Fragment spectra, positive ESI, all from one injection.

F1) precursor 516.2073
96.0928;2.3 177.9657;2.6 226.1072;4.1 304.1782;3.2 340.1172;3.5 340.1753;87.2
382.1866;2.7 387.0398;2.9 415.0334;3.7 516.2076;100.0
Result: Best ion formula, uncertain: C23H34NO12+. Collision energy 20.
Peak formulas, by exact mass: 226.1072 C11H16NO4+; 340.1753 C17H26NO6+; 516.2076 C23H34NO12+ precursor

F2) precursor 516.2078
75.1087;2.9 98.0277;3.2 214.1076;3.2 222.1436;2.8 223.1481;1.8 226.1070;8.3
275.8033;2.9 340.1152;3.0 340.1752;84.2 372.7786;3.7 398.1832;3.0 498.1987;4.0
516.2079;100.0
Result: Best ion formula, uncertain: C23H34NO12+. Collision energy 20.
Peak formulas, by exact mass: 226.1070 C11H16NO4+; 340.1752 C17H26NO6+; 498.1987 C23H32NO11+ (loss of H2O); 516.2079 C23H34NO12+ precursor

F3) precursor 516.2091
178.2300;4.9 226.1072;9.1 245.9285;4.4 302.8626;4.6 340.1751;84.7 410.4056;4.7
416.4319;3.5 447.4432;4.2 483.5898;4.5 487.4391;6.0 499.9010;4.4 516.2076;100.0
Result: Formula candidates: C24H38NO7S2+ 0.47; C23H34NO12+ 0.10. Collision energy 20.

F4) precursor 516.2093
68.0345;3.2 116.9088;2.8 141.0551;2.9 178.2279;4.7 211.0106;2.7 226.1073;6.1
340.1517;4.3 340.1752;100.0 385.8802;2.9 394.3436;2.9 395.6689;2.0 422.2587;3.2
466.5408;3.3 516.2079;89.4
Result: No confident match or formula. Collision energy 20.

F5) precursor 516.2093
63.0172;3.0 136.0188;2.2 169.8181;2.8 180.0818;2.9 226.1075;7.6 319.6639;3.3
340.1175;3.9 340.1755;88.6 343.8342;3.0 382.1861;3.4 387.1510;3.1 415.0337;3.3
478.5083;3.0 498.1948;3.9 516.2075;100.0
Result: Best ion formula, uncertain: C23H34NO12+. Collision energy 20.
Peak formulas, by exact mass: 226.1075 C11H16NO4+; 340.1755 C17H26NO6+; 516.2075 C23H34NO12+ precursor

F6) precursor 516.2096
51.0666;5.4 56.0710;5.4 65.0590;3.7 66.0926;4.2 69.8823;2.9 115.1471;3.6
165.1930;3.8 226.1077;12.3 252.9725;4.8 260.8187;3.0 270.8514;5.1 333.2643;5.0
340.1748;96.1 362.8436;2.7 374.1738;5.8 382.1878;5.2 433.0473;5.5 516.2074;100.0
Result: Unassigned. Collision energy 20.

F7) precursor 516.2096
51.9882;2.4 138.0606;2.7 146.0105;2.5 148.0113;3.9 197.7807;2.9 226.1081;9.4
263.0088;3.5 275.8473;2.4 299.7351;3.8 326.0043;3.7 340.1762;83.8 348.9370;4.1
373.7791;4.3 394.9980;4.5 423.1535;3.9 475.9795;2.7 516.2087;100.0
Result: Unknown. Collision energy 20.

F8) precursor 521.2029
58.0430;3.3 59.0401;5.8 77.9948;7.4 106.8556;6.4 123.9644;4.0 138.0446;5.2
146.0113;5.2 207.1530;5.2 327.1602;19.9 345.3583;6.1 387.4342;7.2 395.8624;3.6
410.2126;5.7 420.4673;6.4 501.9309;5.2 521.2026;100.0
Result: Best ion formula, uncertain: C26H33O11+. A better scan would help confirm this. Collision energy 20.

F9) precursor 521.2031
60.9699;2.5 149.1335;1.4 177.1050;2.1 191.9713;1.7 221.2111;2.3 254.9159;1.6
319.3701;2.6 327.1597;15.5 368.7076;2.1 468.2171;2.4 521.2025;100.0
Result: Best ion formula, uncertain: C26H33O11+. A better scan would help confirm this. Collision energy 20.

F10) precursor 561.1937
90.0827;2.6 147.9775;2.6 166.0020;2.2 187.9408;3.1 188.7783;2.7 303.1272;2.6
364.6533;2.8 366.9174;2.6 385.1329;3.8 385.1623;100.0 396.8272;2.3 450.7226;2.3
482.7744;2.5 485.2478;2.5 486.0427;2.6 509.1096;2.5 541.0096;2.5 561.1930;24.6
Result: Best ion formula, uncertain: C26H34NaO12+. A better scan would help confirm this. Collision energy 20.
Peak formulas, by exact mass: 385.1623 C20H26NaO6+; 561.1930 C26H34NaO12+ precursor

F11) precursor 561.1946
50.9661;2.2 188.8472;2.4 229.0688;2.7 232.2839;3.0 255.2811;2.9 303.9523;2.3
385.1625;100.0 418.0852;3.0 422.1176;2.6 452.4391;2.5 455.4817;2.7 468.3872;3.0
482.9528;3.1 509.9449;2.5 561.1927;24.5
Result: Best ion formula, uncertain: C26H34NaO12+. Collision energy 20.
Peak formulas, by exact mass: 385.1625 C20H26NaO6+; 561.1927 C26H34NaO12+ precursor

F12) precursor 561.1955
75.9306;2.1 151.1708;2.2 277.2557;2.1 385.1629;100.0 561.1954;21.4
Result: Best ion formula, uncertain: C26H34NaO12+. Collision energy 20.
Peak formulas, by exact mass: 385.1629 C20H26NaO6+; 561.1954 C26H34NaO12+ precursor

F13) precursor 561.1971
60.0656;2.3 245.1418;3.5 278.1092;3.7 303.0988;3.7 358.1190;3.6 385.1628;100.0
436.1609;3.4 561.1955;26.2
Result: Best ion formula, uncertain: C26H34NaO12+. A better scan would help confirm this. Collision energy 20.
Peak formulas, by exact mass: 385.1628 C20H26NaO6+; 561.1955 C26H34NaO12+ precursor

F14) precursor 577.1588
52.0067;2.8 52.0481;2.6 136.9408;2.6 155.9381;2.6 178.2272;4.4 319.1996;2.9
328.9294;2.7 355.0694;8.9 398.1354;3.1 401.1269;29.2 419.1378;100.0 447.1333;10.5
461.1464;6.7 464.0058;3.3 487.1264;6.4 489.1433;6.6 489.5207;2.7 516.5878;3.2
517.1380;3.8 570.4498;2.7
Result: Formula candidates: C31H26N2NaO8+ 0.26. Losses from the precursor: C6H8O6 to 401.1269. Collision energy 20.

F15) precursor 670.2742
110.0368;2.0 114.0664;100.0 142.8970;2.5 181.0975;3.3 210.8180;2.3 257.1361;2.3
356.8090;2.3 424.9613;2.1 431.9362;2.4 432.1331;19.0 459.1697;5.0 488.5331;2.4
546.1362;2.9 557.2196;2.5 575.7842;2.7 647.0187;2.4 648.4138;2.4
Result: Formula candidates: C35H41N3NaO9+ 0.13. By mass alone: 114.0664 C4H8N3O+. Collision energy 20.

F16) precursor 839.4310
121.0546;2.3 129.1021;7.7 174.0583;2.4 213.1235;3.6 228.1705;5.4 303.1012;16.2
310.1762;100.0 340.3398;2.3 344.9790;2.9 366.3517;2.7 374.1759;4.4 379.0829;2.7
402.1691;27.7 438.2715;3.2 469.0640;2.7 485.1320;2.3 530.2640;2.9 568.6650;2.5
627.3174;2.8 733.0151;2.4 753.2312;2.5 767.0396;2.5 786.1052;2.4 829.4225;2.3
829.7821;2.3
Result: Best ion formula, uncertain: C38H63N8O11S+. A better scan would help confirm this. Collision energy 20.
Peak formulas, by exact mass: 129.1021 C6H13N2O+; 228.1705 C11H22N3O2+; 310.1762 C15H24N3O4+

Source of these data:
Study organism: Homo sapiens
Project: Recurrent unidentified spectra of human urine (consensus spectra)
